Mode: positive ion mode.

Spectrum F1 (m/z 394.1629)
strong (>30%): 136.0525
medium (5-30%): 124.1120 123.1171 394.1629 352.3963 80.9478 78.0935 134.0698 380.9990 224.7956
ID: Low-mass fragments fit 124.1120 C8H14N+, 123.1171 C9H15+. Tentative formulas, best first: C21H25NNaO5+ 0.09. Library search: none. tR 3.6 min.

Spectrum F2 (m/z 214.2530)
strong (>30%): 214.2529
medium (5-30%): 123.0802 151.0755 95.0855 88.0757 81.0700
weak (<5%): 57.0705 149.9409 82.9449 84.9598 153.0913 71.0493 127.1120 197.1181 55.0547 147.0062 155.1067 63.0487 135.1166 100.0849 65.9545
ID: Composition C14H32N+; not identified further. tR 3.7 min.

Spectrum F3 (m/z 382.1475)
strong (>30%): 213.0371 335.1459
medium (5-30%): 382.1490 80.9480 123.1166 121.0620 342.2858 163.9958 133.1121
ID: Best ion formula, uncertain: C16H25NNaO8+. tR 3.7 min.
Fragment ions: 121.0620: C6H10NaO+; 123.1166: C9H15+; 163.9958: C5H3NNaO4+; 213.0371: C7H10NaO6+; 382.1490: precursor

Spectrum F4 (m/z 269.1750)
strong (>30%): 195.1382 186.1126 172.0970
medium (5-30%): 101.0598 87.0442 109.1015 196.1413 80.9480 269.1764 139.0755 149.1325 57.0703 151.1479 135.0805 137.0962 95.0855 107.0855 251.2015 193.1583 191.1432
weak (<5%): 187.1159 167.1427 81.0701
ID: C15H25O4+; most likely C15H24O4 as [M+H]+. No structure assigned. tR 3.7 min.
Fragment ions: 57.0703: C4H9+; 81.0701: C6H9+; 87.0442: C4H7O2+; 95.0855: C7H11+; 101.0598: C5H9O2+; 107.0855: C8H11+; 109.1015: C8H13+; 135.0805: C9H11O+; 137.0962: C9H13O+; 139.0755: C8H11O2+; 149.1325: C11H17+; 151.1479: C11H19+; 167.1427: C11H19O+; 191.1432: C13H19O+; 193.1583: C13H21O+; 195.1382: C12H19O2+; 269.1764: precursor

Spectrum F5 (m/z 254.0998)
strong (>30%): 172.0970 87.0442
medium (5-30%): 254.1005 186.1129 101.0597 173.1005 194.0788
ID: [M+Na]+ of C10H17NO5; best candidate, uncertain: 2-[acetyl(2-acetyloxyethyl)amino]ethyl acetate, CC(=O)OCCN(CCOC(C)=O)C(C)=O. Likely class: Carboxylic acids and derivatives. tR 3.8 min.
Ranked candidates for C10H17NO5 [M+Na]+: 0.65 2-[acetyl(2-acetyloxyethyl)amino]ethyl acetate, CC(=O)OCCN(CCOC(C)=O)C(C)=O; 0.35 none of these
Fragment ions: 87.0442: C4H7O2+; 101.0597: C5H9O2+; 172.0970: C8H14NO3+; 186.1129: C9H16NO3+; 194.0788: C8H13NNaO3+; 254.1005: precursor

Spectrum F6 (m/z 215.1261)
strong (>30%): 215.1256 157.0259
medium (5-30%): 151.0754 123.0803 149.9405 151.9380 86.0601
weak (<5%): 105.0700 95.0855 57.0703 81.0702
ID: Low-mass fragments fit 95.0855 C7H11+, 81.0702 C6H9+, 57.0703 C4H9+. No confident formula. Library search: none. tR 3.8 min.

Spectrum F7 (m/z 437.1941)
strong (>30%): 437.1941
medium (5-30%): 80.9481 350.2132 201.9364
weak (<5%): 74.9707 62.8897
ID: Best ion formula, uncertain: C24H30NaO6+. A better scan would help confirm this. tR 3.8 min.

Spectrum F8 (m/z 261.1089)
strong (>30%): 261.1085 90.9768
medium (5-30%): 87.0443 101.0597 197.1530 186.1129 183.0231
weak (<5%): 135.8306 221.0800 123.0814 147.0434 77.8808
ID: Best ion formula, uncertain: C13H18NaO4+. A better scan would help confirm this. tR 3.9 min.

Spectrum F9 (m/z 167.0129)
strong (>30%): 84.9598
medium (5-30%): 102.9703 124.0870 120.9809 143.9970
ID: Reads as inorganic or metal-containing ion. tR 3.9 min.

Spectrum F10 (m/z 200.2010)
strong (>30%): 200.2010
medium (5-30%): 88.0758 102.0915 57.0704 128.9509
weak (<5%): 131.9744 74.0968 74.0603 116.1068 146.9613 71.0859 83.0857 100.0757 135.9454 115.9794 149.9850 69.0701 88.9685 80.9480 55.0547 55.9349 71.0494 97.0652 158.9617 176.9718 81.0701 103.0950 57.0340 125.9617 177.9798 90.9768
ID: Tentatively Dodecanamide, CCCCCCCCCCCC(N)=O or a related isomer (C12H25NO, [M+H]+). tR 3.9 min.
Ranked candidates for C12H25NO [M+H]+: 0.63 Dodecanamide, CCCCCCCCCCCC(N)=O; 0.37 none of these
Fragment ions: 55.0547: C4H7+; 57.0340: C3H5O+; 57.0704: C4H9+; 69.0701: C5H9+; 71.0494: C4H7O+; 71.0859: C5H11+; 74.0603: C3H8NO+; 74.0968: C4H12N+; 81.0701: C6H9+; 83.0857: C6H11+; 88.0758: C4H10NO+; 97.0652: C6H9O+; 100.0757: C5H10NO+; 102.0915: C5H12NO+; 116.1068: C6H14NO+; 200.2010: precursor

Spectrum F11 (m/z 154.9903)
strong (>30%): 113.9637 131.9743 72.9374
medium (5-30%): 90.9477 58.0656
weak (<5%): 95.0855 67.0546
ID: Reads as inorganic or metal-containing ion. tR 3.9 min.

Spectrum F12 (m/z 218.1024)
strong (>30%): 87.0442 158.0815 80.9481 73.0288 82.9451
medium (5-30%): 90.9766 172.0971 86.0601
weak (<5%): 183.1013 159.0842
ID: C9H16NO5+; most likely C9H15NO5 as [M+H]+. No structure assigned. tR 3.9 min.
Fragment ions: 73.0288: C3H5O2+; 86.0601: C4H8NO+; 87.0442: C4H7O2+; 158.0815: C7H12NO3+; 172.0971: C8H14NO3+

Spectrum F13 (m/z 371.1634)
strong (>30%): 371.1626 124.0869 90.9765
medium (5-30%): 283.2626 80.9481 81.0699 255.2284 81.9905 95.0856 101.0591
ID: Low-mass fragments fit 95.0856 C7H11+, 81.0699 C6H9+. No confident formula. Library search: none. tR 4.0 min.

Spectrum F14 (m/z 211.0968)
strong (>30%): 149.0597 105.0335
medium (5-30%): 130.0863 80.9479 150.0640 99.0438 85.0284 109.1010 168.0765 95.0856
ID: Tentatively 2-(2-Hydroxyethoxy)ethyl benzoate, O=C(OCCOCCO)c1ccccc1 or a related isomer (C11H14O4, [M+H]+). Likely class: Benzene and substituted derivatives. tR 4.0 min.
Ranked candidates for C11H14O4 [M+H]+: 0.42 2-(2-Hydroxyethoxy)ethyl benzoate, O=C(OCCOCCO)c1ccccc1; 0.58 none of these
Fragment ions: 85.0284: C4H5O2+; 95.0856: C7H11+; 99.0438: C5H7O2+; 105.0335: C7H5O+; 109.1010: C8H13+; 149.0597: C9H9O2+

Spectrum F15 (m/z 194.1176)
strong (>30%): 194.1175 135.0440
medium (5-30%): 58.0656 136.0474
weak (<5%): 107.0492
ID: Tentatively (4-carboxyphenyl)methyl-trimethylazanium, C[N+](C)(C)Cc1ccc(C(=O)O)cc1 or a related isomer (C11H16NO2, [M]+). tR 4.0 min.
Ranked candidates for C11H16NO2 [M]+: 0.39 (4-carboxyphenyl)methyl-trimethylazanium, C[N+](C)(C)Cc1ccc(C(=O)O)cc1; 0.06 (3-carboxyphenyl)methyl-trimethylazanium, C[N+](C)(C)Cc1cccc(C(=O)O)c1; 0.55 none of these
Fragment ions: 58.0656: C3H8N+; 107.0492: C7H7O+; 135.0440: C8H7O2+; 194.1175: precursor

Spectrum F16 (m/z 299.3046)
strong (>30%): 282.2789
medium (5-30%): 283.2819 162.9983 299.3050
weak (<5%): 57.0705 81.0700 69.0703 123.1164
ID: Tentatively N-(2-aminoethyl)hexadecanamide, CCCCCCCCCCCCCCCC(=O)NCCN or a related isomer (C18H38N2O, [M+H]+). tR 4.0 min.
Ranked candidates for C18H38N2O [M+H]+: 0.57 N-(2-aminoethyl)hexadecanamide, CCCCCCCCCCCCCCCC(=O)NCCN; 0.43 none of these
Fragment ions: 57.0705: C4H9+; 69.0703: C5H9+; 81.0700: C6H9+; 123.1164: C9H15+; 282.2789: C18H36NO+; 299.3050: precursor

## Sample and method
Mass spectrometer: Q Exactive
Sample: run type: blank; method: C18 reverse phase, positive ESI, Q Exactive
